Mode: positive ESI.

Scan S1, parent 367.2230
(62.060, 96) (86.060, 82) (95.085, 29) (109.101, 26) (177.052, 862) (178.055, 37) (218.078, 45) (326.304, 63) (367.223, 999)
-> Ion formula probably C22H32NaO3+. Class: Prenol lipids. Retention time: 462 s.
Structure candidates for C22H32O3 [M+Na]+, most likely first: Tricycloalternarene 4a, COC1CCC(=O)C2=C1OC1(C)CC=C(C(C)CCC=C(C)C)C1C2 18% | Tricycloalternarene 4b, COC1CCC2=C(CC3C(C(C)CCC=C(C)C)=CCC3(C)O2)C1=O 16% | none of these 66%

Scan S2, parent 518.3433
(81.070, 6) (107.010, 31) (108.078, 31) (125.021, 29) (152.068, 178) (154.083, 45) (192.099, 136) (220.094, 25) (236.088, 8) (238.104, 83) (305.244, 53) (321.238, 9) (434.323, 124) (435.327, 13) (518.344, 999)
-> C28H49NNaO6+; most likely C28H49NO6 as [M+Na]+. No structure assigned. Retention time: 462 s.

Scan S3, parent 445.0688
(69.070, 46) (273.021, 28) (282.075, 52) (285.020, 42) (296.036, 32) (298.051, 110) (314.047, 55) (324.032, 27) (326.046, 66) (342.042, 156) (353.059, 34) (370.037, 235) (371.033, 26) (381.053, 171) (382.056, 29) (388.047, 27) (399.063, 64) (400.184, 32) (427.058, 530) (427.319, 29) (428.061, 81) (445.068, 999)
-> Losses from the precursor: H2O to 427.058, CH2O2 to 399.063, CH2O2 + H2O to 381.053, C2H5NO2 to 370.037. Ion formula probably C20H17N2O8S+. Retention time: 463 s.

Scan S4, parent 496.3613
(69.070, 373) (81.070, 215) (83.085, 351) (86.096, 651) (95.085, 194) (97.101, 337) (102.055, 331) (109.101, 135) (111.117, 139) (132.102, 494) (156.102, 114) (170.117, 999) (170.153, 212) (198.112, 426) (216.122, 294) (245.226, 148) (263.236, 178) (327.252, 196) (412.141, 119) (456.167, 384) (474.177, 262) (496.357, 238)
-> C28H50NO6+; most likely C28H49NO6 as [M+H]+. No structure assigned. Retention time: 463 s.

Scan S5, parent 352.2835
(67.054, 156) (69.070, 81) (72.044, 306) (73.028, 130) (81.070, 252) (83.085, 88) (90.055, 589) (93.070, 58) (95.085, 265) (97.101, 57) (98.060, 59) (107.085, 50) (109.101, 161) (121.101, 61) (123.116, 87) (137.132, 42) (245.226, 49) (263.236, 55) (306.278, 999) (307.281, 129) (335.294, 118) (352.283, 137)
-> Losses from the precursor: CH2O2 to 306.278. Tentatively the lipid FA 18:2 amide of alanine (C21H37NO3, [M+H]+). Retention time: 463 s.

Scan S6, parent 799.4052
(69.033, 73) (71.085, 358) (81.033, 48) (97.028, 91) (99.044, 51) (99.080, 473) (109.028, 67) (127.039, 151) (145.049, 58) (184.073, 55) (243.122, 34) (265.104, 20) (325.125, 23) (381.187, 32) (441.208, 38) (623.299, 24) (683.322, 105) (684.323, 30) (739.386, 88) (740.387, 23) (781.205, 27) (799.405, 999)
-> Losses from the precursor: C2H4O2 to 739.386. C38H64NaO16+; most likely C38H64O16 as [M+Na]+. No structure assigned. Retention time: 463 s.

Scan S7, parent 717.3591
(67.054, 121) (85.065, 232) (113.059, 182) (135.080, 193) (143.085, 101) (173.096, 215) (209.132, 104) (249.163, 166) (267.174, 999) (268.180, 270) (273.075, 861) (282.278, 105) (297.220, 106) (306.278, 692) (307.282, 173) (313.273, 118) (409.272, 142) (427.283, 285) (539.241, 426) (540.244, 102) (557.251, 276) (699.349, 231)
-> Losses from the precursor: H2O to 699.349. Low-mass fragments fit 135.080 C9H11O+, 113.059 C6H9O2+, 85.065 C5H9O+. Retention time: 468 s.

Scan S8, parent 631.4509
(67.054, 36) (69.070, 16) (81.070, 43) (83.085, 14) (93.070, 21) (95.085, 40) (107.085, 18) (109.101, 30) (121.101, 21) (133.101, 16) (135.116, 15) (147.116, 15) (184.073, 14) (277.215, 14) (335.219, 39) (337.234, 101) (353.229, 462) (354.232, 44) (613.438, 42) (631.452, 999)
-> Ion formula probably C36H64NaO7+. A better scan would help confirm this. Retention time: 471 s.

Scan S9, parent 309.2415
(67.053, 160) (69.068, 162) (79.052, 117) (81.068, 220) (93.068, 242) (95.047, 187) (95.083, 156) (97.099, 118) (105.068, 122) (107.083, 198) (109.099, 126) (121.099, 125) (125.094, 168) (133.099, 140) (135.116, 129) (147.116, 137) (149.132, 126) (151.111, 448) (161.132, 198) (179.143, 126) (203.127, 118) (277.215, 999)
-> Losses from the precursor: CH4O to 277.215. Composition C19H33O3+; not identified further. A better scan would help confirm this. Retention time: 471 s.

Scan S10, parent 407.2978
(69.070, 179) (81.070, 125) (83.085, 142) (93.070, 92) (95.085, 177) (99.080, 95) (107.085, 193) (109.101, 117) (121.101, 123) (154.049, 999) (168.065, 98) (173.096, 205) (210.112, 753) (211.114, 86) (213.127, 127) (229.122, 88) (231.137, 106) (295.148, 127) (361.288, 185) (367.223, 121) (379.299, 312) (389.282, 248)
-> Low-mass fragments fit 154.049 C7H8NO3+, 107.085 C8H11+, 69.070 C5H9+. Retention time: 471 s.

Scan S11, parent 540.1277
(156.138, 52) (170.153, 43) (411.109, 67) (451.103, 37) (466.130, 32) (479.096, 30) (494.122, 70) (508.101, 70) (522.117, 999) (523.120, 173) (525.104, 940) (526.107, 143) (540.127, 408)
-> Losses from the precursor: H2O to 522.117. Tentatively Fredericamycin A, CC=CC=Cc1cc2cc3c(c(O)c2c(=O)[nH]1)C1(CC3)C(O)=c2c(=O)c3c(=O)cc(OC)c(=O)c=3c(=O)c2=C1O or a related isomer (C30H21NO9, [M+H]+). Class: Isoquinolines and derivatives. Retention time: 474 s.
Structure candidates for C30H21NO9 [M+H]+, most likely first: Fredericamycin A, CC=CC=Cc1cc2cc3c(c(O)c2c(=O)[nH]1)C1(CC3)C(O)=c2c(=O)c3c(=O)cc(OC)c(=O)c=3c(=O)c2=C1O 30% | CC=CC=Cc1cc2cc3c(c(O)c2c(=O)[nH]1)CC1(C3)C(O)=c2c(=O)c3c(=O)cc(OC)c(=O)c=3c(=O)c2=C1O 6% | none of these 64%

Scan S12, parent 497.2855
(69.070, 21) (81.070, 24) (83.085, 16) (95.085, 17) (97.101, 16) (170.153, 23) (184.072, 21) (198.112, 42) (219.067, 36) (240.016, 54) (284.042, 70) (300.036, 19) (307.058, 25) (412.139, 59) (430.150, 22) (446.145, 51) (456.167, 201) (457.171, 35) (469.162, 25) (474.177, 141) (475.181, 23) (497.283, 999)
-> Low-mass fragments fit 170.153 C10H20NO+, 81.070 C6H9+, 69.070 C5H9+. Retention time: 475 s.

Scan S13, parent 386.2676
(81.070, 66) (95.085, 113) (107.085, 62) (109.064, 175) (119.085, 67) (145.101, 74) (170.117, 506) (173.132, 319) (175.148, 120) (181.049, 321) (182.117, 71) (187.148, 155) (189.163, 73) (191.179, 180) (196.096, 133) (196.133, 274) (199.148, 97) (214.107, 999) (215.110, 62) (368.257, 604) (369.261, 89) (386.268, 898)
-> Losses from the precursor: H2O to 368.257. C24H36NO3+; most likely C24H35NO3 as [M+H]+. No structure assigned. Retention time: 478 s.

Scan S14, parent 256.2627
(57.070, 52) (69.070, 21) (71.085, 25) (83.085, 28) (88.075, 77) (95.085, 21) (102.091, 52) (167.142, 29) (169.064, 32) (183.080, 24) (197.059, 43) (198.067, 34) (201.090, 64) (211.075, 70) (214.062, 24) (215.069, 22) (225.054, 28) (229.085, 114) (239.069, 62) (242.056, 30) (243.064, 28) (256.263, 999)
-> Composition C16H34NO+; not identified further. A better scan would help confirm this. Retention time: 479 s.

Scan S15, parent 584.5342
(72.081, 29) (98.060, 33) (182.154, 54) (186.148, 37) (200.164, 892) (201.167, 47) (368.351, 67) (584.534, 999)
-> Ion formula probably C34H70N3O4+. Another ion of the same compound would help confirm this. Retention time: 479 s.

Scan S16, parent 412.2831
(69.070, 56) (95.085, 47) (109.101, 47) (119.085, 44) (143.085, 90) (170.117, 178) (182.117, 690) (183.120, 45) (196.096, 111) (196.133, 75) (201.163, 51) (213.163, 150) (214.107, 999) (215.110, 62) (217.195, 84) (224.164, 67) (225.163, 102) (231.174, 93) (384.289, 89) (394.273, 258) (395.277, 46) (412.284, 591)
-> Losses from the precursor: H2O to 394.273. Composition C26H38NO3+; not identified further. Class: Prenol lipids. Retention time: 480 s.

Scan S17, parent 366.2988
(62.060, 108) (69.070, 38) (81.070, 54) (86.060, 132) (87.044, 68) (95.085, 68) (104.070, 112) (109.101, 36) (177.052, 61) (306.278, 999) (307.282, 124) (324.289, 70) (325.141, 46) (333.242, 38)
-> Losses from the precursor: C2H4O2 to 306.278. C22H40NO3+; most likely C22H39NO3 as [M+H]+. No structure assigned. Class: Fatty Acyls. Retention time: 480 s.
Structure candidates for C22H39NO3 [M+H]+, most likely first: CCCCCC=CCC=CCCCCCCCC(=O)NCCOC(C)=O (in silico) 22% | none of these 78%

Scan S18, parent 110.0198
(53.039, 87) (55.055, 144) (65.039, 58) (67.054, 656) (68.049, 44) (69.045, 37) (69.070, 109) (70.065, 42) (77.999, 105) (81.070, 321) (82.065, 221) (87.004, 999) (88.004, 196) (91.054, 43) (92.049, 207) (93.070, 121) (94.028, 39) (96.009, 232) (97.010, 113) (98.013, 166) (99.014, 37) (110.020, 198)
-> Low-mass fragments fit 65.039 C5H5+. Retention time: 481 s.

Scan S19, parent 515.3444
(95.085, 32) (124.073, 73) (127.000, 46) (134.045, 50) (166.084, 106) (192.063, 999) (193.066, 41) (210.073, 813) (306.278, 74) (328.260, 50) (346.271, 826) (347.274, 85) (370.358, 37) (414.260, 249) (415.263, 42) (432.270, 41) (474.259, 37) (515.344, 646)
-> Ranked ion formulas (unconfirmed): C28H48N2NaO5+ (score 0.12, explains 82%). Retention time: 482 s.

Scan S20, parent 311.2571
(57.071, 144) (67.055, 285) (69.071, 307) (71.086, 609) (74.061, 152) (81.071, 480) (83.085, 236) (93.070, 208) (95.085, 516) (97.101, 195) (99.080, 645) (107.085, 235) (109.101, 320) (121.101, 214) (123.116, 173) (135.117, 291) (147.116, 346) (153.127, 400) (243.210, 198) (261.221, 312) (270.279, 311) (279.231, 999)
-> Losses from the precursor: CH4O to 279.231. Tentatively the lipid FA 18:2;O methyl ester (C19H34O3, [M+H]+). Retention time: 484 s.

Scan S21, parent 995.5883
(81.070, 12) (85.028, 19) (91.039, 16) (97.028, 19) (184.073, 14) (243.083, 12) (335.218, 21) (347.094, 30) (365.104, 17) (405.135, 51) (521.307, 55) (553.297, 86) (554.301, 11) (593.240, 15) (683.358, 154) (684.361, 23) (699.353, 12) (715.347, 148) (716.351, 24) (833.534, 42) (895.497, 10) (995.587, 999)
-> Losses from the precursor: C6H10O5 to 833.534. Ion formula probably C51H88NaO17+. Another ion of the same compound would help confirm this. Retention time: 485 s.

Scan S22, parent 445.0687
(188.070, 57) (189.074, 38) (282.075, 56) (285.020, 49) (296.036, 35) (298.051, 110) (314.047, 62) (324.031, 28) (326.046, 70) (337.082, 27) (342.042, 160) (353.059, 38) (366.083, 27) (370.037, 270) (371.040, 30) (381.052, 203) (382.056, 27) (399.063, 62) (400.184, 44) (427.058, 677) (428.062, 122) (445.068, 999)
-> Losses from the precursor: H2O to 427.058, CH2O2 + H2O to 381.052, C2H5NO2 to 370.037. Ion formula probably C20H17N2O8S+. Retention time: 485 s.

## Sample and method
Source: Alternaria
Instrument: Q Exactive
Extract: ethyl acetate
Material: fungal culture extract
Time: 3 weeks
Method: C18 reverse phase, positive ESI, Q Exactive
Dataset: Chemical and Genetic Fungal Diversity
Accession: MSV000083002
